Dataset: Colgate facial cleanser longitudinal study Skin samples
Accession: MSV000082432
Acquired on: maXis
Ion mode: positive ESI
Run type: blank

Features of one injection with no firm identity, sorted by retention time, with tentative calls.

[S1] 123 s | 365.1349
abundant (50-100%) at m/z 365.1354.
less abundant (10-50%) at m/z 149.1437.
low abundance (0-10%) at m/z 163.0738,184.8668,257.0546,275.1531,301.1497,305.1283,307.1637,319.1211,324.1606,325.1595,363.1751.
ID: Best ion formula, uncertain: C20H22NaO5+. This ion alone may not settle the call.

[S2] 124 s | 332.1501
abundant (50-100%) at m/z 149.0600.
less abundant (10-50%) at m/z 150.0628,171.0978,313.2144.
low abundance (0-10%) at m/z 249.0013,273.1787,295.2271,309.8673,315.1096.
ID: Likely formula C18H18O5 ([M+NH4]+, ion C18H22NO5+).
Fragment ions: 149.0600 C9H9O2+
Chance of each structure for C18H18O5 [M+NH4]+: Diethylene glycol dibenzoate, O=C(OCCOCCOC(=O)c1ccccc1)c1ccccc1: 0.22; none of these: 0.78

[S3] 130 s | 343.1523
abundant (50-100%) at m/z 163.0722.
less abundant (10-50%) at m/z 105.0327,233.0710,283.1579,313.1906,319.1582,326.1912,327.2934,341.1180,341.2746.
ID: Best ion formula, uncertain: C20H23O5+. Much of the strong signal is not assigned to this ion.

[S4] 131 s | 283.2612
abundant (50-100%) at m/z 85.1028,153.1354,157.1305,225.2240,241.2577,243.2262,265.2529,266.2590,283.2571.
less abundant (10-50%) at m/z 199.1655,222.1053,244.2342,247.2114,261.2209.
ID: Best ion formula, uncertain: C18H35O2+. A better scan would help confirm this. Much of the strong signal is not assigned to this ion.

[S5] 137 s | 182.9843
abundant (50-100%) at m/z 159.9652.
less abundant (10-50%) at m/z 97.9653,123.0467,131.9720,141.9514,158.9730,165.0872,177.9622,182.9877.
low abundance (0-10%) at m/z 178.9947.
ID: Likely inorganic or metal-containing ion. A better scan would help confirm this.

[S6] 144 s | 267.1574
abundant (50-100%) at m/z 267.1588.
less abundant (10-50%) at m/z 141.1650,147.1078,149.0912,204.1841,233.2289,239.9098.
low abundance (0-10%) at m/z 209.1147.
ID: Best ion formula, uncertain: C15H23O4+. A better scan would help confirm this.

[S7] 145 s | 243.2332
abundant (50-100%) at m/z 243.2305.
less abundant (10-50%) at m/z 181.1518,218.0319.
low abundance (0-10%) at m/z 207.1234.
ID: Best ion formula, uncertain: C15H31O2+. A better scan would help confirm this.

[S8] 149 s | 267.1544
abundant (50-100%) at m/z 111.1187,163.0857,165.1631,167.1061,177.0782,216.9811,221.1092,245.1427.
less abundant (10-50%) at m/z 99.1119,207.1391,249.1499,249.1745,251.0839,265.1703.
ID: Ion formula C13H24NaO4+; adduct and structure open. A better scan would help confirm this.

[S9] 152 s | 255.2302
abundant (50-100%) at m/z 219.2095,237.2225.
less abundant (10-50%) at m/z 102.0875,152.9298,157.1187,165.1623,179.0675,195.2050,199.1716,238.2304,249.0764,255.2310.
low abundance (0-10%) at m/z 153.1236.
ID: Likely formula C16H30O2 ([M+H]+, ion C16H31O2+).
Fragment ions: 255.2310 precursor; 237.2225 C16H29O+; 219.2095 C16H27+; 165.1623 C12H21+
Chance of each structure for C16H30O2 [M+H]+: 13-butyl-oxacyclotridecan-2-one, CCCCC1CCCCCCCCCCC(=O)O1: 0.14; 14-propyl-oxacyclotetradecan-2-one, CCCC1CCCCCCCCCCCC(=O)O1: 0.04; none of these: 0.82

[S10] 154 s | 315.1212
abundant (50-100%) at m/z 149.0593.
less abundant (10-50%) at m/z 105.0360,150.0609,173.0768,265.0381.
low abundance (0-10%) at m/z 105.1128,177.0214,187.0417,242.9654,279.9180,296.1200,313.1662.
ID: Tentatively Diethylene glycol dibenzoate, O=C(OCCOCCOC(=O)c1ccccc1)c1ccccc1 or a related isomer (C18H18O5, [M+H]+). A better scan would help confirm this.
Fragment ions: 149.0593 C9H9O2+
Chance of each structure for C18H18O5 [M+H]+: Diethylene glycol dibenzoate, O=C(OCCOCCOC(=O)c1ccccc1)c1ccccc1: 0.34; none of these: 0.66

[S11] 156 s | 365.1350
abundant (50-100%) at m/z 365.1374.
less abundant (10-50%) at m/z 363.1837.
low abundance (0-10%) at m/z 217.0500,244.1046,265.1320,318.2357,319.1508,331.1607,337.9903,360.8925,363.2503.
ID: Best ion formula, uncertain: C20H22NaO5+. This ion alone may not settle the call.

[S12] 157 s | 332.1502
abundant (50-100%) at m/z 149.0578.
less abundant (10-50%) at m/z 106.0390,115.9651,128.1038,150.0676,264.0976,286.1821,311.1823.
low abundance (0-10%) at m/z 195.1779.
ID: Best ion formula, uncertain: C18H22NO5+. A better scan would help confirm this. Much of the strong signal is not assigned to this ion.

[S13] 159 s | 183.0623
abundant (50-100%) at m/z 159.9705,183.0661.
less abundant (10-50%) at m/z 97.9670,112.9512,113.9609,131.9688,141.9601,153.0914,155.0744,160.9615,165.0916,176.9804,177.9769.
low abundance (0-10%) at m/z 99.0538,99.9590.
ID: Likely inorganic or metal-containing ion. A better scan would help confirm this.

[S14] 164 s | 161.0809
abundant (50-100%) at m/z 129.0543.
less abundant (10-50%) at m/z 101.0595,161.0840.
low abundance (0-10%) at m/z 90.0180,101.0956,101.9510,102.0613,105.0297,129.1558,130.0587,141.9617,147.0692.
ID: Likely formula C7H12O4 ([M+H]+, ion C7H13O4+). A better scan would help confirm this.
Fragment ions: 129.0543 C6H9O3+; 101.0595 C5H9O2+

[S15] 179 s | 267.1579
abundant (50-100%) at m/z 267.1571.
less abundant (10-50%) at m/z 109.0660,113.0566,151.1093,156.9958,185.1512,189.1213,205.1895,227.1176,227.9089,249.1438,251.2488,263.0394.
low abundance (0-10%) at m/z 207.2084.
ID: Ion formula C15H23O4+; adduct and structure open. A better scan would help confirm this.

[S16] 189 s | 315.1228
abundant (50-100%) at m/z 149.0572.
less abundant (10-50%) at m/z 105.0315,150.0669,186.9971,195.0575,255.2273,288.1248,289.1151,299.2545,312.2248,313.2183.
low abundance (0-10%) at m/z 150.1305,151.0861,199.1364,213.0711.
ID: Best ion formula, uncertain: C18H19O5+. Much of the strong signal is not assigned to this ion.

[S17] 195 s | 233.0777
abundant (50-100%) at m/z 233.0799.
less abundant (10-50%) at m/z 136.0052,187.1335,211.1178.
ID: Ion formula C11H14NaO4+; adduct and structure open. A better scan would help confirm this.

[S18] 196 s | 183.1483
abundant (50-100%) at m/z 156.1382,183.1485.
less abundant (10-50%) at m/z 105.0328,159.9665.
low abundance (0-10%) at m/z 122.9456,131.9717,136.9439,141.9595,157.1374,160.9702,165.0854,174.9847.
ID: Ion formula C10H19N2O+; adduct and structure open. A better scan would help confirm this.

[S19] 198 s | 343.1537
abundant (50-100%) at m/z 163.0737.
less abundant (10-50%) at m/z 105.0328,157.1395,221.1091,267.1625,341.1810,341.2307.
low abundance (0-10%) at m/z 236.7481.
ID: Likely Di(propylene glycol) dibenzoate, CC(COCC(C)OC(=O)c1ccccc1)OC(=O)c1ccccc1 (C20H22O5, [M+H]+). Likely class: Benzene and substituted derivatives.
Fragment ions: 163.0737 C10H11O2+; 105.0328 C7H5O+ benzoyl
Chance of each structure for C20H22O5 [M+H]+: Di(propylene glycol) dibenzoate, CC(COCC(C)OC(=O)c1ccccc1)OC(=O)c1ccccc1: 0.76; 3-(3-benzoyloxypropoxy)propyl benzoate, O=C(OCCCOCCCOC(=O)c1ccccc1)c1ccccc1: 0.10; 2-(2-benzoyloxypropoxy)propyl benzoate, CC(COC(=O)c1ccccc1)OCC(C)OC(=O)c1ccccc1: 0.09; none of these: 0.05

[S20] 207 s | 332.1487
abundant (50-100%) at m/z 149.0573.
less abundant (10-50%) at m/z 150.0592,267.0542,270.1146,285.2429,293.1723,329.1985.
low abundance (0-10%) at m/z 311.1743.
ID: Best ion formula, uncertain: C18H22NO5+. Much of the strong signal is not assigned to this ion.

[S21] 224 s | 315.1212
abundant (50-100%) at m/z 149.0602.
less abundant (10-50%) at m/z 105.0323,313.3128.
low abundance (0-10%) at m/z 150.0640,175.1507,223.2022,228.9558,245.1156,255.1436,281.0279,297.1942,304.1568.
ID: Likely formula C18H18O5 ([M+H]+, ion C18H19O5+). A better scan would help confirm this.
Fragment ions: 245.1156 C15H17O3+; 149.0602 C9H9O2+; 105.0323 C7H5O+

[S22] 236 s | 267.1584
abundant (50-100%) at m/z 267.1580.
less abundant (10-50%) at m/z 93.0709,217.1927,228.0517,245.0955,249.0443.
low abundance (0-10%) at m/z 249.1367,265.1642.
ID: Best ion formula, uncertain: C15H23O4+.

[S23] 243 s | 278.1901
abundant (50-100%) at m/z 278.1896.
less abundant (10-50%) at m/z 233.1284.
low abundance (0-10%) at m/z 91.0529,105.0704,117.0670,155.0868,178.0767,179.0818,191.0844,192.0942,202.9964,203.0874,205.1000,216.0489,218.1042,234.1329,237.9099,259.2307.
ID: Ion formula C20H24N+; adduct and structure open. A better scan would help confirm this.

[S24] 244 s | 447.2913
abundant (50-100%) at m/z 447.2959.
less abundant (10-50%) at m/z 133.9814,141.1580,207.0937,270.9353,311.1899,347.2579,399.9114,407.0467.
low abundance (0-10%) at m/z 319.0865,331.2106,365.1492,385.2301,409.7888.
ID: Best ion formula, uncertain: C21H44NaO8+. This ion alone may not settle the call.

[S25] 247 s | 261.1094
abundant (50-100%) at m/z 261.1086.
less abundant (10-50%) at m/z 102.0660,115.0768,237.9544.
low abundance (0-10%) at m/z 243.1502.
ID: Best ion formula, uncertain: C13H18NaO4+. A better scan would help confirm this.
